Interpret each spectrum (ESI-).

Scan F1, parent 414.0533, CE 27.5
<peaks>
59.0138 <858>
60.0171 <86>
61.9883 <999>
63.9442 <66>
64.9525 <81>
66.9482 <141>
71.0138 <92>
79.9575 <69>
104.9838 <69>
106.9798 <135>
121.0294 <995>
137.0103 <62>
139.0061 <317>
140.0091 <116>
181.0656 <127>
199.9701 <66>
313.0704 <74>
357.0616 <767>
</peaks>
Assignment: Low-mass fragments fit 121.0294 C7H5O2-, 71.0138 C3H3O2-, 59.0138 C2H3O2-. Ranked ion formulas (unconfirmed): C16H17ClN3O6S- (59% of fragment height).

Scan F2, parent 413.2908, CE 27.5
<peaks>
59.0138 <999> "C2H3O2-"
81.9428 <32>
120.9213 <40>
265.2504 <42>
</peaks>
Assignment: Likely formula C23H42O6 ([M-H]-, ion C23H41O6-).

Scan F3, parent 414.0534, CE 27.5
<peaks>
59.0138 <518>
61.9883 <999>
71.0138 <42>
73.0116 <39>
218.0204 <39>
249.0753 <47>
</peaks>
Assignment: Ranked ion formulas (unconfirmed): C16H17ClN3O6S- (81% of fragment height). If C16H17ClN3O6S-: main product ions: 71.0138 C3H3O2-, 59.0138 C2H3O2-.

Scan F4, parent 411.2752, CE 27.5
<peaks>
59.0138 <999> "C2H3O2-"
</peaks>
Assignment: Likely formula C23H40O6 ([M-H]-, ion C23H39O6-).

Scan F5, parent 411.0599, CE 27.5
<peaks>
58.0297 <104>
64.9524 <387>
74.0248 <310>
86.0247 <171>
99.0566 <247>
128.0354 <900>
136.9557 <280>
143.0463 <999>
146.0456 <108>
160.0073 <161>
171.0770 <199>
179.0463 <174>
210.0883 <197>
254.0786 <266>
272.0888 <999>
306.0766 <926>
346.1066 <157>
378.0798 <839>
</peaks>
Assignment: Low-mass fragments fit 143.0463 C5H7N2O3-, 128.0354 C5H6NO3-, 99.0566 C4H7N2O-, 86.0247 C3H4NO2-, 74.0248 C2H4NO2-, 58.0297 C2H4NO-. Often a marker: 74.0248 (glycinate); isomers are possible.

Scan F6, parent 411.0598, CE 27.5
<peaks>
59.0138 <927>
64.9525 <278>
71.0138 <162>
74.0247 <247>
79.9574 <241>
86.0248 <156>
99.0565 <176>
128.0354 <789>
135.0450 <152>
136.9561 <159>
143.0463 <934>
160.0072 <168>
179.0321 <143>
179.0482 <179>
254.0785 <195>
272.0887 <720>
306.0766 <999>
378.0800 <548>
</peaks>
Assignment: Low-mass fragments fit 143.0463 C5H7N2O3-, 128.0354 C5H6NO3-, 99.0565 C4H7N2O-, 86.0248 C3H4NO2-, 74.0247 C2H4NO2-, 71.0138 C3H3O2-, 59.0138 C2H3O2-. Often a marker: 74.0247 (glycinate); isomers are possible.

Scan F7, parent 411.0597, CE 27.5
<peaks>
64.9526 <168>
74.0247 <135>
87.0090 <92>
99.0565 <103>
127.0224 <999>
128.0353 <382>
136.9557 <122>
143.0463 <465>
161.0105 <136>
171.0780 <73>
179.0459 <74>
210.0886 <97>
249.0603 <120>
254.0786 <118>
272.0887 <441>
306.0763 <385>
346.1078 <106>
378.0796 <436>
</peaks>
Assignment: Low-mass fragments fit 171.0780 C7H11N2O3-, 143.0463 C5H7N2O3-, 128.0353 C5H6NO3-, 99.0565 C4H7N2O-, 87.0090 C3H3O3-, 74.0247 C2H4NO2-.

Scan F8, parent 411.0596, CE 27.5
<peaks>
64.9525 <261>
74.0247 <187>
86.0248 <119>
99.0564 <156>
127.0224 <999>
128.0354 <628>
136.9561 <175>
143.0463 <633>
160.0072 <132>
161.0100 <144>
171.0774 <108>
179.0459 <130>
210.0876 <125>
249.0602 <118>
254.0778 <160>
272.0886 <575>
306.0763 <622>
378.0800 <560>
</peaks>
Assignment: Low-mass fragments fit 171.0774 C7H11N2O3-, 143.0463 C5H7N2O3-, 128.0354 C5H6NO3-, 99.0564 C4H7N2O-, 86.0248 C3H4NO2-, 74.0247 C2H4NO2-. Often a marker: 74.0247 (glycinate); isomers are possible. Ranked ion formulas (unconfirmed): C19H15N4O3S2- (81% of fragment height).

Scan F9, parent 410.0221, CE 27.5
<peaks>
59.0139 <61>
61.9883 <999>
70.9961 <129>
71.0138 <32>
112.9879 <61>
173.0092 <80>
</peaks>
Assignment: Low-mass fragments fit 173.0092 C6H5O6-, 59.0139 C2H3O2-. Ranked ion formulas (unconfirmed): C16H13ClN3O6S- (82% of fragment height); C13H16NO10S2- (88% of fragment height).

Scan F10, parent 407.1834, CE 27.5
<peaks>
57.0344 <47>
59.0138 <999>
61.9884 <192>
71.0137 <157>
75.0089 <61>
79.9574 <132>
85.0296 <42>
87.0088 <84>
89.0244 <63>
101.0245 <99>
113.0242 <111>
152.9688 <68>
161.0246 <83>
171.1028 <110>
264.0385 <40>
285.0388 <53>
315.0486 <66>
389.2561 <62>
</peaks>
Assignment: Low-mass fragments fit 171.1028 C9H15O3-, 113.0242 C5H5O3-, 101.0245 C4H5O3-, 89.0244 C3H5O3-, 87.0088 C3H3O3-, 75.0089 C2H3O3-, 71.0137 C3H3O2-, 59.0138 C2H3O2-. Ranked ion formulas (unconfirmed): C20H27N2O7- (74% of fragment height).

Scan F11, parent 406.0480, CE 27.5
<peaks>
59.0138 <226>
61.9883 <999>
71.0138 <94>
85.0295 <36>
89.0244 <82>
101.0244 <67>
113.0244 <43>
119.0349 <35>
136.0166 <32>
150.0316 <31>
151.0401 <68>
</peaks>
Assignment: Ranked ion formulas (unconfirmed): C11H20NO11S2- (94% of fragment height). If C11H20NO11S2-: peaks explained: 151.0401 C8H7O3-, 113.0244 C5H5O3-, 101.0244 C4H5O3-, 89.0244 C3H5O3-, 71.0138 C3H3O2-, 59.0138 C2H3O2-.

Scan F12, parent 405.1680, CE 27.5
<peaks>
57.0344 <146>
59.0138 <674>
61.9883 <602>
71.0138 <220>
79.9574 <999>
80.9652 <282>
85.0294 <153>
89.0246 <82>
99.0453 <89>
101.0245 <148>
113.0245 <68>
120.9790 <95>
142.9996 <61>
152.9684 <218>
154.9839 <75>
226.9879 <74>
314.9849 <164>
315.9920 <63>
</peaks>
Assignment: Low-mass fragments fit 113.0245 C5H5O3-, 101.0245 C4H5O3-, 99.0453 C5H7O2-, 89.0246 C3H5O3-, 85.0294 C4H5O2-, 71.0138 C3H3O2-, 59.0138 C2H3O2-, 57.0344 C3H5O-.

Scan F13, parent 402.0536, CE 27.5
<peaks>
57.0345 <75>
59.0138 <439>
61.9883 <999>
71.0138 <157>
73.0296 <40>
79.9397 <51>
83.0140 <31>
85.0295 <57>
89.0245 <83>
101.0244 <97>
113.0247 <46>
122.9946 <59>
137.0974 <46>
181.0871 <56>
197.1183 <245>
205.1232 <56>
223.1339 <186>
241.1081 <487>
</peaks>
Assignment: Low-mass fragments fit 101.0244 C4H5O3-, 89.0245 C3H5O3-, 85.0295 C4H5O2-, 71.0138 C3H3O2-, 59.0138 C2H3O2-, 57.0345 C3H5O-. Ranked ion formulas (unconfirmed): C15H17ClN3O6S- (87% of fragment height).

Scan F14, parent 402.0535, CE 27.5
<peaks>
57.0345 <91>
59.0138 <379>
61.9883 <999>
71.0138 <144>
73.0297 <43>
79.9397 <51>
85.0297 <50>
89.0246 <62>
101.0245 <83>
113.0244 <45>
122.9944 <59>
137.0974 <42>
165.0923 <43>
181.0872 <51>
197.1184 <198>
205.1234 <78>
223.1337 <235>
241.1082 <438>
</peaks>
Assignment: Low-mass fragments fit 101.0245 C4H5O3-, 89.0246 C3H5O3-, 71.0138 C3H3O2-, 59.0138 C2H3O2-, 57.0345 C3H5O-. Ranked ion formulas (unconfirmed): C15H17ClN3O6S- (86% of fragment height).

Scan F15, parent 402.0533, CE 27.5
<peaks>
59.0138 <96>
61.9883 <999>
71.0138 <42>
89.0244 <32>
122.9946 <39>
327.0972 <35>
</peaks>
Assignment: Ranked ion formulas (unconfirmed): C12H20NO10S2- (82% of fragment height); C15H17ClN3O6S- (69% of fragment height). If C12H20NO10S2-: fragments: 71.0138 C3H3O2-, 59.0138 C2H3O2-.

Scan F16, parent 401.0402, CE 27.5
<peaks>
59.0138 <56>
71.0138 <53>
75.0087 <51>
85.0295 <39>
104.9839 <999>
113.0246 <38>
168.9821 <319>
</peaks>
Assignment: Low-mass fragments fit 75.0087 C2H3O3-, 71.0138 C3H3O2-, 59.0138 C2H3O2-.

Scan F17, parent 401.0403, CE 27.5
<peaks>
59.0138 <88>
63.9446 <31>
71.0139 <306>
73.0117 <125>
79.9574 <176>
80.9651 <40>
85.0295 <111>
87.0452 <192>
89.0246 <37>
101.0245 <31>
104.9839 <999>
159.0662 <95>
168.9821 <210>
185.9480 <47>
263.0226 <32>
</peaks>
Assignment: Low-mass fragments fit 159.0662 C7H11O4-, 87.0452 C4H7O2-, 85.0295 C4H5O2-, 71.0139 C3H3O2-, 59.0138 C2H3O2-. Ranked ion formulas (unconfirmed): C16H18ClN2O4S2- (86% of fragment height).

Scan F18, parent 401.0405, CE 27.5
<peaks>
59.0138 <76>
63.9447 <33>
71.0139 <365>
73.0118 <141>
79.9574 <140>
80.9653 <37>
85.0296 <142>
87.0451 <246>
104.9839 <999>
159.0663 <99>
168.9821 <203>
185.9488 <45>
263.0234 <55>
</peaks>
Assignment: Low-mass fragments fit 159.0663 C7H11O4-, 87.0451 C4H7O2-, 85.0296 C4H5O2-, 71.0139 C3H3O2-, 59.0138 C2H3O2-. Ranked ion formulas (unconfirmed): C16H18ClN2O4S2- (87% of fragment height).

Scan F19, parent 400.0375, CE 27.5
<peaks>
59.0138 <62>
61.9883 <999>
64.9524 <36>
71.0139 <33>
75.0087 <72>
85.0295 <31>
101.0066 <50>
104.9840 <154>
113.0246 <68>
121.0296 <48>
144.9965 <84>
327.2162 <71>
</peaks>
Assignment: Low-mass fragments fit 113.0246 C5H5O3-, 75.0087 C2H3O3-, 59.0138 C2H3O2-. Ranked ion formulas (unconfirmed): C15H15ClN3O6S- (77% of fragment height); C12H18NO10S2- (82% of fragment height).

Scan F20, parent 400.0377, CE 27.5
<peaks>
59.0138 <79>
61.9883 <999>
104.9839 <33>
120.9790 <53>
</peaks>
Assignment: Ranked ion formulas (unconfirmed): C11H14NO15- (73% of fragment height); C12H18NO10S2- (92% of fragment height). If C11H14NO15-: assigned ions: 120.9790 C2HO6-, 59.0138 C2H3O2-.

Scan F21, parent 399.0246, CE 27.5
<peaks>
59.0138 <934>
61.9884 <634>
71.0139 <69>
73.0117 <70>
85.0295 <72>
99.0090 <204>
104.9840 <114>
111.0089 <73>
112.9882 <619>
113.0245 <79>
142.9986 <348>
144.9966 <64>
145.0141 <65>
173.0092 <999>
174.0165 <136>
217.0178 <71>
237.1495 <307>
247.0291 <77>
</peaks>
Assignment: Low-mass fragments fit 142.9986 C5H3O5-, 113.0245 C5H5O3-, 111.0089 C5H3O3-, 99.0090 C4H3O3-, 85.0295 C4H5O2-, 71.0139 C3H3O2-, 59.0138 C2H3O2-.

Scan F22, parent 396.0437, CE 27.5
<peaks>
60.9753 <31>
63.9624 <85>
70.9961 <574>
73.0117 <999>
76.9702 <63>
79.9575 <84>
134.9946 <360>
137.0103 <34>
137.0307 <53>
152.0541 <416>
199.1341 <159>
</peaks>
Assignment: Ranked ion formulas (unconfirmed): C13H18NO9S2- (83% of fragment height).

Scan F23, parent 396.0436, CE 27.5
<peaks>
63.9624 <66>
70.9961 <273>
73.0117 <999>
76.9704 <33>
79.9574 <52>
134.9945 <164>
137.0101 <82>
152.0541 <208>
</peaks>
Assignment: Ranked ion formulas (unconfirmed): C13H18NO9S2- (94% of fragment height). If right, neutral C13H19NO9S2, [M-H]-. If C13H18NO9S2-: assigned ions: 152.0541 C8H10NS-, 73.0117 C3H5S-, 70.9961 C3H3S-.

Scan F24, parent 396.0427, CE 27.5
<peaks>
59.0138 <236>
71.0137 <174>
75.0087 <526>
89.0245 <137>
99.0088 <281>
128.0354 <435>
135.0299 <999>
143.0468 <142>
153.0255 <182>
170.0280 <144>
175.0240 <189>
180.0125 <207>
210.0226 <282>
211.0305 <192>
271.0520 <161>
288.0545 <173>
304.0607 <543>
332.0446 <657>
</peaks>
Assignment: Low-mass fragments fit 143.0468 C5H7N2O3-, 128.0354 C5H6NO3-, 99.0088 C4H3O3-, 89.0245 C3H5O3-, 75.0087 C2H3O3-, 71.0137 C3H3O2-, 59.0138 C2H3O2-.

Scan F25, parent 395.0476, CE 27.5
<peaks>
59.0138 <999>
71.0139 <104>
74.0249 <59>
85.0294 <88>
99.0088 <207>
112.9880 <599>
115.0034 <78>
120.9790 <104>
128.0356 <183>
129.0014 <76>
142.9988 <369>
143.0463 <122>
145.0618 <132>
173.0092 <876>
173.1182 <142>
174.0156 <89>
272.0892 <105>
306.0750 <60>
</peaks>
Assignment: Low-mass fragments fit 173.1182 C9H17O3-, 173.0092 C6H5O6-, 145.0618 C5H9N2O3-, 143.0463 C5H7N2O3-, 142.9988 C5H3O5-, 128.0356 C5H6NO3-, 115.0034 C4H3O4-, 99.0088 C4H3O3-, 85.0294 C4H5O2-, 74.0249 C2H4NO2-, 71.0139 C3H3O2-, 59.0138 C2H3O2-.

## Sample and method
Organism listed for the study: Allium macrostemon
Instrument: Q Exactive
Title: Reference metabolome of Allium macrostemon, several tissues, redundant spectra removed
